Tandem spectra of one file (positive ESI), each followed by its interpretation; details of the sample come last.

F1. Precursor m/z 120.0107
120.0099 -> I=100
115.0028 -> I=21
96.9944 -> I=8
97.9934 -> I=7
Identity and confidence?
Best ion formula, uncertain: C3H6NO2S+. A better scan would help confirm this. RT 41 s.

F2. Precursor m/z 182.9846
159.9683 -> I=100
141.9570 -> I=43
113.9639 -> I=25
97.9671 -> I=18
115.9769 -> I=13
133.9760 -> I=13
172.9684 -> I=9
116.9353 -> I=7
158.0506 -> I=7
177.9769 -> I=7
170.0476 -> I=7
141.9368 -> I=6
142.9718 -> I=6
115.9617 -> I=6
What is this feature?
Reads as inorganic or metal-containing ion. Estimated probability 0.80. RT 43 s.

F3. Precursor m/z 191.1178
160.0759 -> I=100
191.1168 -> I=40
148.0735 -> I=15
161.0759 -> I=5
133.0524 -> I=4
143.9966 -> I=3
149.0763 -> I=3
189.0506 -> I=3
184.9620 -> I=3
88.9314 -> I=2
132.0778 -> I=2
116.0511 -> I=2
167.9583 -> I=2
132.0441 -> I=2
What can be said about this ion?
Likely formula C11H14N2O ([M+H]+, ion C11H15N2O+). A better scan would help confirm this. Estimated probability 0.93. RT 45 s.
Peaks:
- 191.1168: C11H15N2O+ precursor
- 160.0759: C10H10NO+ loss of CH5N
Chance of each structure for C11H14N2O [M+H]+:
- N-Methylserotonin, CNCCc1c[nH]c2ccc(O)cc12, p=22%
- Norpsilocin, CNCCc1c[nH]c2cccc(O)c12, p=6%
- alline, CN1CCC2(O)c3ccccc3NC12, p=4%
- something else, p=68%

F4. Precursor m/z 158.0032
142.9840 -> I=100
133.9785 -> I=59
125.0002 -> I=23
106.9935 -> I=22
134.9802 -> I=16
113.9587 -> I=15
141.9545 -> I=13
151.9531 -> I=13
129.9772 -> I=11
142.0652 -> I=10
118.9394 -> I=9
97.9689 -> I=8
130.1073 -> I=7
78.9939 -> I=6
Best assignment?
Reads as inorganic or metal-containing ion. A better scan would help confirm this. Estimated probability 0.76. RT 45 s.

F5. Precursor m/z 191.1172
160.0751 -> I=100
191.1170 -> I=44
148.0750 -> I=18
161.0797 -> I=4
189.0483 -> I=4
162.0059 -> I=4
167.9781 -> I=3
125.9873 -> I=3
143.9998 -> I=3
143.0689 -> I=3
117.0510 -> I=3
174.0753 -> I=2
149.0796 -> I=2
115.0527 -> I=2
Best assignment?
Likely formula C11H14N2O ([M+H]+, ion C11H15N2O+). A better scan would help confirm this. Estimated probability 0.93. RT 46 s.
Peaks:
- 191.1170: C11H15N2O+ precursor
- 160.0751: C10H10NO+ loss of CH5N
- 148.0750: C9H10NO+ loss of C2H5N
Chance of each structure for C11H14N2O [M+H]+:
- N-Methylserotonin, CNCCc1c[nH]c2ccc(O)cc12, p=22%
- Norpsilocin, CNCCc1c[nH]c2cccc(O)c12, p=6%
- alline, CN1CCC2(O)c3ccccc3NC12, p=4%
- something else, p=68%

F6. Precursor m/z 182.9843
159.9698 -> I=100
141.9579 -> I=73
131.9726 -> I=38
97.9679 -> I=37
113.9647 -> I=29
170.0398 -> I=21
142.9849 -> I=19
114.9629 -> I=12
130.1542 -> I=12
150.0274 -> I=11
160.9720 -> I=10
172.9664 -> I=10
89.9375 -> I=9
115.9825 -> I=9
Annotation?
Reads as inorganic or metal-containing ion. Estimated probability 0.80. RT 48 s.

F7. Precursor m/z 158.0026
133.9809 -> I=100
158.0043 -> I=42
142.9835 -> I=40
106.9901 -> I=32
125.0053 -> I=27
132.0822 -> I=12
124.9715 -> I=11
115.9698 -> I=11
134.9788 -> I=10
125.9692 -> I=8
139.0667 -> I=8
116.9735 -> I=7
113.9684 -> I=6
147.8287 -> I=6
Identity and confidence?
Reads as inorganic or metal-containing ion. Estimated probability 0.80. RT 49 s.

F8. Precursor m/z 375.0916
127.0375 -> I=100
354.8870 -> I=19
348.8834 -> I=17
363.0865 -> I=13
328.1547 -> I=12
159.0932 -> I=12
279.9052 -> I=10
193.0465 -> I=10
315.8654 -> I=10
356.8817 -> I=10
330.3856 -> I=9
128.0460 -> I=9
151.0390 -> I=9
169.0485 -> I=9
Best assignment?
Best ion formula, uncertain: C15H19O11+. A better scan would help confirm this. Estimated probability 0.84. RT 49 s.
Peaks:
- 169.0485: C8H9O4+
- 151.0390: C8H7O3+
- 127.0375: C6H7O3+

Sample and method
Organism: Citrus sinensis
MS platform: maXis 4G
Study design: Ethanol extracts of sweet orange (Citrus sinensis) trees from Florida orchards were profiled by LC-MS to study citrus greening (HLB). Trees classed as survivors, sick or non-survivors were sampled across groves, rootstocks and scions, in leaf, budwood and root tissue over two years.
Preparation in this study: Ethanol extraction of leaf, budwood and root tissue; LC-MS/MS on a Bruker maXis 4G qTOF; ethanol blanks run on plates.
Sample: genotype: rootstock 897 (Cleo x Flying Dragon Trifoliate); material: Budwood; health: Non-Survivor; strain: Ruby Red scion; disease rating: 3; setting: orchard grove; extract: ethanol
Study: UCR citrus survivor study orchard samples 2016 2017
